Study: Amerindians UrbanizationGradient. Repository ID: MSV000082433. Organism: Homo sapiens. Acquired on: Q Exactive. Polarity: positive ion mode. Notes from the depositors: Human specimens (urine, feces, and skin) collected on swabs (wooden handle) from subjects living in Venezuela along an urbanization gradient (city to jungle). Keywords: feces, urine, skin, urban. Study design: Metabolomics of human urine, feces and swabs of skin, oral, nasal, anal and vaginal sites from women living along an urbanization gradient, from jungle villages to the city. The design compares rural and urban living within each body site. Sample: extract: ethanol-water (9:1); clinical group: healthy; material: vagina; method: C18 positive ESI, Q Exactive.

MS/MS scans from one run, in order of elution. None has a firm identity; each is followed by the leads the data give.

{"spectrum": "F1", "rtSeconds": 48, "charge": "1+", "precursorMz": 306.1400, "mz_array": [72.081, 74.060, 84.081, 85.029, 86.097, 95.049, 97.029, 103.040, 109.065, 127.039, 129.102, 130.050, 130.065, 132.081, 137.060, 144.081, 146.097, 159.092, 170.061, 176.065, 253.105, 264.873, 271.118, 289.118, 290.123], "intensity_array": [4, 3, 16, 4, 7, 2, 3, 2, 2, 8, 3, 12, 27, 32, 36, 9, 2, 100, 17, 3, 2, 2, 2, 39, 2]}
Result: By mass alone: 159.092 C10H11N2+, 86.097 C5H12N+, 84.081 C5H10N+. Commonly read as 159.092 (tryptophan immonium), 84.081 (lysine or pipecolate immonium), though other structures fit.

{"spectrum": "F2", "rtSeconds": 103, "charge": "1+", "precursorMz": 190.0901, "mz_array": [55.018, 58.996, 67.055, 69.070, 76.022, 86.097, 86.990, 88.039, 93.070, 95.086, 101.042, 105.001, 105.070, 105.963, 107.085, 112.112, 121.966, 125.096, 127.058, 127.076, 130.123, 131.086, 138.062, 139.982, 144.084, 145.101, 147.117, 149.953, 155.107, 158.060, 159.068, 167.977, 171.117, 172.133, 173.063, 190.090], "intensity_array": [9, 30, 23, 14, 10, 87, 16, 12, 9, 18, 21, 15, 10, 35, 9, 22, 22, 11, 10, 13, 36, 13, 10, 20, 29, 12, 20, 9, 13, 11, 9, 36, 9, 14, 100, 53], "ion": ["C3H3O+", "C2H3S+", "C5H7+", "C5H9+", "C2H6NS+", "C5H12N+", "C3H3OS+", "C3H6NO2+", "C7H9+ (CH7NO2S lost)", "C7H11+ (CH5NO2S lost)", "C5H9S+ (C3H7NO2 lost)", "C3H5O2S+ (C5H11N lost)", "C8H9+ (H7NO2S lost)", "", "C8H11+ (H5NO2S lost)", "C7H14N+ (CH2O2S lost)", "", "", "C7H11S+ (CH5NO2 lost)", "C7H11O2+ (CH5NS lost)", "C7H16NO+ (COS lost)", "", "", "", "C7H14NS+ (CH2O2 lost)", "", "", "", "", "", "", "", "", "", "C8H13O2S+ (NH3 lost)", "precursor"]}
Result: Likely formula C8H15NO2S ([M+H]+, ion C8H16NO2S+).

{"spectrum": "F3", "rtSeconds": 261, "charge": "1+", "precursorMz": 479.3356, "mz_array": [69.070, 71.049, 81.070, 85.065, 93.070, 95.086, 99.044, 107.086, 109.065, 109.101, 111.080, 119.086, 121.101, 123.055, 123.080, 125.096, 127.075, 127.112, 133.101, 135.080, 137.096, 141.091, 145.101, 147.117, 149.097, 151.111, 153.091, 155.107, 163.112, 165.091, 165.128, 173.132, 193.122, 211.133, 339.290, 479.333], "intensity_array": [21, 25, 38, 41, 44, 60, 52, 63, 34, 41, 25, 32, 41, 66, 31, 100, 23, 57, 41, 28, 23, 22, 34, 37, 32, 32, 40, 23, 29, 24, 27, 22, 22, 36, 53, 35], "ion": ["C5H9+", "C4H7O+", "C6H9+", "C5H9O+", "C7H9+", "C7H11+", "C5H7O2+", "C8H11+", "C7H9O+", "C8H13+", "C7H11O+", "C9H11+", "", "", "", "", "C7H11O2+", "C8H15O+", "", "C9H11O+", "C9H13O+", "C8H13O2+", "C11H13+", "C11H15+", "C10H13O+", "C10H15O+", "C9H13O2+", "C9H15O2+", "C11H15O+", "C10H13O2+", "C11H17O+", "C13H17+", "C12H17O2+", "C12H19O3+", "C21H39O3+", "precursor"]}
Result: Best ion formula, uncertain: C28H47O6+.

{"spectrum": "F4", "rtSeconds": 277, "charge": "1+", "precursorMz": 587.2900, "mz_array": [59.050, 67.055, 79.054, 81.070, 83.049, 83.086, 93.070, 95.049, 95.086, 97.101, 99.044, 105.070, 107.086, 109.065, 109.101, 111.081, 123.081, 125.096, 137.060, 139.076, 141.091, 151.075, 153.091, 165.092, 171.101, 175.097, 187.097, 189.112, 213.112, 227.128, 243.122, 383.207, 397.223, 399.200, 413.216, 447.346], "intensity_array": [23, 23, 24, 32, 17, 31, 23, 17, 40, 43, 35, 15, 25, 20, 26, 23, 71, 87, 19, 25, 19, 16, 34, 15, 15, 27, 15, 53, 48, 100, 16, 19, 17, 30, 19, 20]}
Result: Ranked ion formulas (unconfirmed): C25H47O15+ 0.70; C38H39N2O4+ 0.08. The first would be C25H46O15 as [M+H]+. If C25H47O15+: fragments: 243.122 C12H19O5+, 227.128 C12H19O4+, 213.112 C11H17O4+, 189.112 C9H17O4+, 187.097 C9H15O4+, 175.097 C8H15O4+, 171.101 C9H15O3+, 165.092 C10H13O2+, 153.091 C9H13O2+, 151.075 C9H11O2+, 141.091 C8H13O2+, 139.076 C8H11O2+, 137.060 C8H9O2+, 111.081 C7H11O+, 109.101 C8H13+, 109.065 C7H9O+, 107.086 C8H11+, 105.070 C8H9+, 99.044 C5H7O2+, 97.101 C7H13+, 95.086 C7H11+, 95.049 C6H7O+, 93.070 C7H9+, 83.086 C6H11+, 83.049 C5H7O+, 81.070 C6H9+, 79.054 C6H7+, 67.055 C5H7+, 59.050 C3H7O+.

{"spectrum": "F5", "rtSeconds": 312, "charge": "1+", "precursorMz": 286.2372, "mz_array": [57.070, 67.055, 69.070, 71.086, 81.070, 83.086, 85.065, 85.101, 91.054, 93.070, 95.086, 97.065, 97.101, 107.049, 107.086, 109.101, 119.085, 121.101, 123.117, 127.112, 131.049, 133.101, 135.080, 141.127, 147.117, 161.132, 170.096, 184.112, 215.180, 231.212, 233.190, 240.175, 249.221, 251.201, 269.188, 269.212], "intensity_array": [41, 16, 18, 34, 44, 18, 9, 11, 25, 19, 43, 12, 15, 9, 19, 21, 12, 13, 15, 26, 12, 17, 10, 33, 10, 9, 14, 11, 12, 14, 27, 43, 9, 100, 10, 34], "ion": ["C4H9+", "C5H7+", "C5H9+", "C5H11+", "C6H9+", "C6H11+", "C5H9O+", "C6H13+", "C7H7+", "C7H9+", "C7H11+", "C6H9O+", "C7H13+", "C7H7O+", "C8H11+", "C8H13+", "C9H11+", "", "C9H15+", "C8H15O+", "", "", "C9H11O+", "C9H17O+", "C11H15+", "", "", "", "C16H23+ (H9NO3 lost)", "", "C16H25O+ (2 H2O + NH3 lost)", "", "", "C16H27O2+ (H2O + NH3 lost)", "", "C16H29O3+ (NH3 lost)"]}
Result: Likely formula C16H28O3 ([M+NH4]+, ion C16H32NO3+).

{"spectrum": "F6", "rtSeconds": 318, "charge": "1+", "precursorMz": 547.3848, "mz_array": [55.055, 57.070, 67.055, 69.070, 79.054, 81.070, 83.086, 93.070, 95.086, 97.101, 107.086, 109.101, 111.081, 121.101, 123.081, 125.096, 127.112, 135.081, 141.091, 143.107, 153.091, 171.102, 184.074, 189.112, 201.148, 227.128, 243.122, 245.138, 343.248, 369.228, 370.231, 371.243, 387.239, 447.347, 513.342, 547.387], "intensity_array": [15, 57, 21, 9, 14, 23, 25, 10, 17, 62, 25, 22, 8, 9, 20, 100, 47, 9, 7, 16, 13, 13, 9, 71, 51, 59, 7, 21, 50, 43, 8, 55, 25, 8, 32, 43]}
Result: Ranked ion formulas (unconfirmed): C29H55O9+ 0.63; C30H59O4S2+ 0.23; C30H51N4O5+ 0.13. The first would be C29H54O9 as [M+H]+. If C29H55O9+: peaks explained: 513.342 C28H49O8+, 447.347 C28H47O4+, 387.239 C20H35O7+, 371.243 C20H35O6+, 343.248 C19H35O5+, 245.138 C12H21O5+, 243.122 C12H19O5+, 227.128 C12H19O4+, 201.148 C11H21O3+, 189.112 C9H17O4+, 171.102 C9H15O3+, 153.091 C9H13O2+, 143.107 C8H15O2+, 141.091 C8H13O2+, 135.081 C9H11O+, 127.112 C8H15O+, 111.081 C7H11O+, 109.101 C8H13+, 107.086 C8H11+, 97.101 C7H13+, 95.086 C7H11+, 93.070 C7H9+, 83.086 C6H11+, 81.070 C6H9+, 79.054 C6H7+, 69.070 C5H9+, 67.055 C5H7+, 57.070 C4H9+, 55.055 C4H7+.

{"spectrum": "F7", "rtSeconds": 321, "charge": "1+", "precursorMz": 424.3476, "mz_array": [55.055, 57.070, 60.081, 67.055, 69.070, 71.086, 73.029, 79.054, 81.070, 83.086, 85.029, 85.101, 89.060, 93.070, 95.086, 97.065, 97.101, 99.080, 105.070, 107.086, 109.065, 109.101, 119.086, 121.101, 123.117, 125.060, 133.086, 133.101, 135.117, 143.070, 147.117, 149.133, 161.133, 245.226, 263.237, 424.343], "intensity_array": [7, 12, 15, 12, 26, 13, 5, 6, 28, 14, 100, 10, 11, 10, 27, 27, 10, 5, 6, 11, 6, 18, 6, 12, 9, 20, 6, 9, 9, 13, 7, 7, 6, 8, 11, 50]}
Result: By mass alone: 161.133 C12H17+, 149.133 C11H17+, 147.117 C11H15+, 135.117 C10H15+, 123.117 C9H15+, 119.086 C9H11+, 109.101 C8H13+, 107.086 C8H11+, 105.070 C8H9+, 97.101 C7H13+, 95.086 C7H11+, 93.070 C7H9+, 89.060 C4H9O2+, 85.101 C6H13+, 85.029 C4H5O2+, 83.086 C6H11+, 81.070 C6H9+, 79.054 C6H7+, 73.029 C3H5O2+, 71.086 C5H11+, 69.070 C5H9+, 67.055 C5H7+, 60.081 C3H10N+, 57.070 C4H9+, 55.055 C4H7+. Commonly read as 85.029 (the acylcarnitine marker), though other structures fit.

{"spectrum": "F8", "rtSeconds": 324, "charge": "1+", "precursorMz": 611.5358, "mz_array": [55.055, 57.070, 67.055, 69.070, 70.065, 71.086, 81.070, 83.086, 93.070, 95.086, 97.101, 107.086, 109.101, 111.080, 115.087, 116.071, 119.085, 121.101, 123.117, 125.096, 133.100, 135.117, 141.065, 237.221, 333.290, 351.301, 352.282, 369.311, 431.352, 611.535], "intensity_array": [2, 3, 3, 4, 41, 3, 7, 5, 3, 7, 4, 4, 5, 2, 100, 10, 2, 5, 3, 3, 2, 5, 2, 4, 6, 21, 5, 12, 2, 10], "ion": ["", "", "", "C5H9+", "C4H8N+", "", "C6H9+", "C6H11+", "", "C7H11+", "C7H13+", "C8H11+", "C8H13+", "", "C5H11N2O+", "C5H10NO2+", "", "", "", "", "", "C10H15+", "", "C16H29O+", "C21H37N2O+", "C21H39N2O2+", "", "C21H41N2O3+", "", "precursor"]}
Result: [M+H]+ of C36H70N2O5; a weak lead is 5-amino-2-(9-tridecanoyloxyoctadecanoylamino)pentanoic acid, CCCCCCCCCCCCC(=O)OC(CCCCCCCCC)CCCCCCCC(=O)NC(CCCN)C(=O)O or something close to it. Class: Carboxylic acids and derivatives.

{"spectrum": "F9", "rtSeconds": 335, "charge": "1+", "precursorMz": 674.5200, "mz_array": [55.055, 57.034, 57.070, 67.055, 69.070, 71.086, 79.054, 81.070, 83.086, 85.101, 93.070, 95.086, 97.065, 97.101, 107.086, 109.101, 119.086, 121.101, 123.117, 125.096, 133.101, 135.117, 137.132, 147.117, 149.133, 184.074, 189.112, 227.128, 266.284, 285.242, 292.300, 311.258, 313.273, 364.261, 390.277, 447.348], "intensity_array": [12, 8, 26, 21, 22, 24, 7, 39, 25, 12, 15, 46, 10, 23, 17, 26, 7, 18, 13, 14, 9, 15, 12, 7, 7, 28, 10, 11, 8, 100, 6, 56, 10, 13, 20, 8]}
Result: Ranked ion formulas (unconfirmed): C37H72NO9+ 0.76. If C37H72NO9+: fragment formulas: 313.273 C19H37O3+, 311.258 C19H35O3+, 292.300 C20H38N+, 285.242 C17H33O3+, 266.284 C18H36N+, 227.128 C12H19O4+, 189.112 C9H17O4+, 149.133 C11H17+, 147.117 C11H15+, 137.132 C10H17+, 135.117 C10H15+, 123.117 C9H15+, 119.086 C9H11+, 109.101 C8H13+, 107.086 C8H11+, 97.101 C7H13+, 97.065 C6H9O+, 95.086 C7H11+, 93.070 C7H9+, 85.101 C6H13+, 83.086 C6H11+, 81.070 C6H9+, 79.054 C6H7+, 71.086 C5H11+, 69.070 C5H9+, 67.055 C5H7+, 57.070 C4H9+, 57.034 C3H5O+, 55.055 C4H7+.

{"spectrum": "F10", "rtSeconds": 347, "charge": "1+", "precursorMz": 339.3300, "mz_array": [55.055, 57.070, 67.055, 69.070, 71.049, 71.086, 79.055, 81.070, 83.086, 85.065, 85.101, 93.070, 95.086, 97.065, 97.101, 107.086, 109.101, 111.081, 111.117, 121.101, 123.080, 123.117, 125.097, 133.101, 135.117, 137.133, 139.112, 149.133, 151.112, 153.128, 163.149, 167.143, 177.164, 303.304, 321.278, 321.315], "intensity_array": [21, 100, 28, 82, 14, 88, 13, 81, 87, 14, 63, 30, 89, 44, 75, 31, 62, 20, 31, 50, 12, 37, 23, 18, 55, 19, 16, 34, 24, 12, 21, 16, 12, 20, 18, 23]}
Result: By mass alone: 137.133 C10H17+, 135.117 C10H15+, 123.117 C9H15+, 111.117 C8H15+, 109.101 C8H13+, 107.086 C8H11+, 97.101 C7H13+, 97.065 C6H9O+, 95.086 C7H11+, 93.070 C7H9+, 85.101 C6H13+, 85.065 C5H9O+, 83.086 C6H11+, 81.070 C6H9+, 79.055 C6H7+, 71.086 C5H11+, 71.049 C4H7O+, 69.070 C5H9+, 67.055 C5H7+, 57.070 C4H9+, 55.055 C4H7+.

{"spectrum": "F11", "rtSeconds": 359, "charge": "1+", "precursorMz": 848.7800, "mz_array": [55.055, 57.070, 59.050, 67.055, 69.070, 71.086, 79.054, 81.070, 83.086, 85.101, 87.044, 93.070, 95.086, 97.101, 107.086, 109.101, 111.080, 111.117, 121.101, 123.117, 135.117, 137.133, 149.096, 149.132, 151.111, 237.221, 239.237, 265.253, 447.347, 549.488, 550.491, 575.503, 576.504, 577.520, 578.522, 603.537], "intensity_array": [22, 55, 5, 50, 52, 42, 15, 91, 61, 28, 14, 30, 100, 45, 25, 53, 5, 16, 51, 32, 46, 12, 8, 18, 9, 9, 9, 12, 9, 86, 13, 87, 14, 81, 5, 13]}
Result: By mass alone: 149.132 C11H17+, 137.133 C10H17+, 135.117 C10H15+, 123.117 C9H15+, 111.117 C8H15+, 109.101 C8H13+, 107.086 C8H11+, 97.101 C7H13+, 95.086 C7H11+, 93.070 C7H9+, 87.044 C4H7O2+, 85.101 C6H13+, 83.086 C6H11+, 81.070 C6H9+, 79.054 C6H7+, 71.086 C5H11+, 69.070 C5H9+, 67.055 C5H7+, 59.050 C3H7O+, 57.070 C4H9+, 55.055 C4H7+.

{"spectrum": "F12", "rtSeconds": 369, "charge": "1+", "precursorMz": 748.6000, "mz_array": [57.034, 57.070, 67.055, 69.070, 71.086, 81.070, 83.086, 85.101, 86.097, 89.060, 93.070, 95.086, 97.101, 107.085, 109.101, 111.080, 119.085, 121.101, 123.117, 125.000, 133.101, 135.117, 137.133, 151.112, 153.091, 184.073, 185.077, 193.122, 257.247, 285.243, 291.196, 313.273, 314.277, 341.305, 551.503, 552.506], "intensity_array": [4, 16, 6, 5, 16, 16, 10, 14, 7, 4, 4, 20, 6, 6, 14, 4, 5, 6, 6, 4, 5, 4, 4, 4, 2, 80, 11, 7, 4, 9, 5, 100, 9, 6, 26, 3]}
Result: By mass alone: 123.117 C9H15+, 109.101 C8H13+, 107.085 C8H11+, 97.101 C7H13+, 95.086 C7H11+, 86.097 C5H12N+, 85.101 C6H13+, 83.086 C6H11+, 81.070 C6H9+, 71.086 C5H11+, 67.055 C5H7+, 57.070 C4H9+.

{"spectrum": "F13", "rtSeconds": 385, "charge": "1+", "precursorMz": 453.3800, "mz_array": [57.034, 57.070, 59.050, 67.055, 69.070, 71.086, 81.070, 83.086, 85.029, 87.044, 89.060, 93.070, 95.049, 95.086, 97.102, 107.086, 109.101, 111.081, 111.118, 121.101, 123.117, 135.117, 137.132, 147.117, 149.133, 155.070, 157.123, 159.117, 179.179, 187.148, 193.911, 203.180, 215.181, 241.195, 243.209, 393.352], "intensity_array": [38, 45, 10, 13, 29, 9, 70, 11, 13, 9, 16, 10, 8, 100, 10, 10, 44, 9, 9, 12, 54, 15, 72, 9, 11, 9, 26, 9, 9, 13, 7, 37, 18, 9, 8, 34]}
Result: Ranked ion formulas (unconfirmed): C25H49N4O3+ 0.39. By mass alone: 159.117 C12H15+, 157.123 C9H17O2+, 149.133 C11H17+, 147.117 C11H15+, 137.132 C10H17+, 135.117 C10H15+, 123.117 C9H15+, 111.118 C8H15+, 111.081 C7H11O+, 109.101 C8H13+, 107.086 C8H11+, 97.102 C7H13+, 95.086 C7H11+, 93.070 C7H9+, 89.060 C4H9O2+, 87.044 C4H7O2+, 85.029 C4H5O2+, 83.086 C6H11+, 81.070 C6H9+, 71.086 C5H11+, 69.070 C5H9+, 67.055 C5H7+, 59.050 C3H7O+, 57.070 C4H9+, 57.034 C3H5O+. Commonly read as 89.060 (polyethylene glycol unit), though other structures fit.

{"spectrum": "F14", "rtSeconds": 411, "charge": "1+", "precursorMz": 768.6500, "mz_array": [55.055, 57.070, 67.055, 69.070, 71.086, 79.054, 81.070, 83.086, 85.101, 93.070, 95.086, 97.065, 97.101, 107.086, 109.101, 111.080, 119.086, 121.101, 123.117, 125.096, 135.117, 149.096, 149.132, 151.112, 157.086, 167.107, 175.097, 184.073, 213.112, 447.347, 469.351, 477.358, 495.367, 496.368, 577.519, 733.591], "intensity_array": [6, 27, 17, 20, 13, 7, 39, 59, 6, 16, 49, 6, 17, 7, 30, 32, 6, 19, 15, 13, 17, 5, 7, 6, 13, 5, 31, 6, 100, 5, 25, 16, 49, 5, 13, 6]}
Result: By mass alone: 157.086 C8H13O3+, 149.132 C11H17+, 135.117 C10H15+, 123.117 C9H15+, 119.086 C9H11+, 109.101 C8H13+, 107.086 C8H11+, 97.101 C7H13+, 95.086 C7H11+, 93.070 C7H9+, 85.101 C6H13+, 83.086 C6H11+, 81.070 C6H9+, 79.054 C6H7+, 71.086 C5H11+, 69.070 C5H9+, 67.055 C5H7+, 57.070 C4H9+, 55.055 C4H7+.

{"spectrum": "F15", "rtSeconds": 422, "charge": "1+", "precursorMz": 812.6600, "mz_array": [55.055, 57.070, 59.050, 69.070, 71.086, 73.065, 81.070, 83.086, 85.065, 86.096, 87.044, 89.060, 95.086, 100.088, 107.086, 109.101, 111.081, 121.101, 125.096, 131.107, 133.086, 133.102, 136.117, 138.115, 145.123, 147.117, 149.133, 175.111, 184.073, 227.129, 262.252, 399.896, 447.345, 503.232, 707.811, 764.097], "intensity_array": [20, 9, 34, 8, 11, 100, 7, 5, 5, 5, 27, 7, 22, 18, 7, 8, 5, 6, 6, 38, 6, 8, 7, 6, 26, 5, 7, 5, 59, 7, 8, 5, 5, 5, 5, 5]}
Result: By mass alone: 149.133 C11H17+, 147.117 C11H15+, 145.123 C8H17O2+, 131.107 C7H15O2+, 111.081 C7H11O+, 109.101 C8H13+, 107.086 C8H11+, 95.086 C7H11+, 89.060 C4H9O2+, 87.044 C4H7O2+, 81.070 C6H9+, 73.065 C4H9O+, 71.086 C5H11+, 69.070 C5H9+, 59.050 C3H7O+, 57.070 C4H9+, 55.055 C4H7+.

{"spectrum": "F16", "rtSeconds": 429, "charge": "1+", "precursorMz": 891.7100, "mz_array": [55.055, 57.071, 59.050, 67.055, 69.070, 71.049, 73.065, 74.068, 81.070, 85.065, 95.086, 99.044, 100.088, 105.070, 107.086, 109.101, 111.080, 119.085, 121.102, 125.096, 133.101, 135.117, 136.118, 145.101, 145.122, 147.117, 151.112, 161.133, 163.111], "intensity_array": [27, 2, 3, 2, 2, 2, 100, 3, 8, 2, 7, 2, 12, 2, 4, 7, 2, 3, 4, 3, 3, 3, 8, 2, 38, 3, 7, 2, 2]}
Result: By mass alone: 151.112 C10H15O+, 109.101 C8H13+, 95.086 C7H11+, 81.070 C6H9+, 73.065 C4H9O+, 55.055 C4H7+.
